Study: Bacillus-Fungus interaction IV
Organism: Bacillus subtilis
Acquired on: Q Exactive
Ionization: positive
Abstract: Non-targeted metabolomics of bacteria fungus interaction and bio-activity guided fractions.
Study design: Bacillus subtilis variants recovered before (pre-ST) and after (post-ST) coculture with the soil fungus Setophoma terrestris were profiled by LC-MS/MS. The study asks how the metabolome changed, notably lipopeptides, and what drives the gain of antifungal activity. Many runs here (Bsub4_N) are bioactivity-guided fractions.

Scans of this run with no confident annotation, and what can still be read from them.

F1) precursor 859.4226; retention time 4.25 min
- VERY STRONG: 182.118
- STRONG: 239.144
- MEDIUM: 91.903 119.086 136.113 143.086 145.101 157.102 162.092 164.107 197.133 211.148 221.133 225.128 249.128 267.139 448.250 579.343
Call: By mass alone: 164.107 C10H14NO+, 157.102 C12H13+, 145.101 C11H13+, 143.086 C11H11+, 136.113 C9H14N+, 119.086 C9H11+.

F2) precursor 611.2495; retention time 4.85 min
- VERY STRONG: 494.194 [C26H28N3O7+]
- STRONG: 299.103 [C16H15N2O4+] 313.117 [C14H19NO7+•] 325.120 [C18H17N2O4+] 476.182 [C26H26N3O6+] 611.249 [C34H35N4O7+ precursor]
- MEDIUM: 142.838 157.932 175.932 191.082 [C10H11N2O2+] 279.114 [C17H15N2O2+] 297.123 [C17H17N2O3+] 299.137 329.969 330.158 [C18H22N2O4+•] 356.316 450.202 [C25H28N3O5+] 494.320
Call: Tentative composition C34H35N4O7+. Likely class: Tetrapyrroles and derivatives.
Structure candidates for C34H34N4O7 [M+H]+, most likely first: C=CC1=C(C)C(C=c2[nH]c(=Cc3[nH]c(C(=O)c4[nH]c(C=O)c(C)c4C=C)c(C)c3CCC(=O)O)c(CCC(=O)O)c2C)=NC1=O (34%) | C=CC1=C(C)C(=O)N=C1C=c1[nH]c(=Cc2[nH]c(C(=O)c3[nH]c(C=O)c(C=C)c3C)c(C)c2CCC(=O)O)c(CCC(=O)O)c1C (22%) | C=CC1=C(C)C(=O)N=C1C=c1[nH]c(=CC2N=C(C(=O)c3[nH]c(C=O)c(C=C)c3C)C(C)=C2CCC(=O)O)c(CCC(=O)O)c1C (14%) | none of these (30%)

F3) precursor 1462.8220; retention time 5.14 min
- VERY STRONG: 115.087 [C5H11N2O+]
- STRONG: 84.045 [C4H6NO+] 86.097 [C5H12N+] 102.055 [C4H8NO2+] 136.076 [C8H10NO+] 226.119 [C10H16N3O3+] 249.160 [C14H21N2O2+]
- MEDIUM: 96.081 [C6H10N+] 101.071 [C4H9N2O+] 116.090 126.091 [C7H12NO+] 141.102 [C7H13N2O+] 198.124 [C9H16N3O2+] 202.086 [C12H12NO2+] 209.092 [C10H13N2O3+] 246.123 247.109 [C13H15N2O3+] 264.134 [C13H18N3O3+]
Call: C72H112N13O19+; most likely C72H111N13O19 as [M+H]+. No structure assigned.
Structure candidates for C72H111N13O19 [M+H]+, most likely first: CCCCCCCCCCCCCC(O)CC(=O)NC(CCC(=O)O)C(=O)NC(CCCN)C(=O)NC1Cc2ccc(cc2)NC(=O)C(C(C)CC)NC(=O)C(Cc2ccc(O)cc2)NC(=O)C(CCC(N)=O)NC(=O)C2CCCN2C(=O)C(C)NC(=O)C(CCC(=O)O)NC(=O)C(C(C)O)NC1=O (15%) | none of these (85%)

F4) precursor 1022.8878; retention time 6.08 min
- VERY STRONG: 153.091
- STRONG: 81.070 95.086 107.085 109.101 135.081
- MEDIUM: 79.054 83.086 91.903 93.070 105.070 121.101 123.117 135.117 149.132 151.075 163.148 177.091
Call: By mass alone: 163.148 C12H19+, 149.132 C11H17+, 135.117 C10H15+, 135.081 C9H11O+, 123.117 C9H15+, 121.101 C9H13+, 109.101 C8H13+, 107.085 C8H11+, 105.070 C8H9+, 95.086 C7H11+, 93.070 C7H9+, 83.086 C6H11+, 81.070 C6H9+, 79.054 C6H7+.

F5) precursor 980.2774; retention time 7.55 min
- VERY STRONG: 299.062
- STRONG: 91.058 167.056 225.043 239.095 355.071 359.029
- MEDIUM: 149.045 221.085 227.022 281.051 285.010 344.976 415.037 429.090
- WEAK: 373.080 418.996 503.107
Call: Reads as siloxane background ion.

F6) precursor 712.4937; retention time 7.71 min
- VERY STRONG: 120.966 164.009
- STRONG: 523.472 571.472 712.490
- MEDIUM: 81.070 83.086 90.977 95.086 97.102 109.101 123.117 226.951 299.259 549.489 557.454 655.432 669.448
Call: Neutral losses: C2H8NO4P to 571.472. By mass alone: 123.117 C9H15+, 109.101 C8H13+, 97.102 C7H13+, 95.086 C7H11+, 83.086 C6H11+, 81.070 C6H9+.
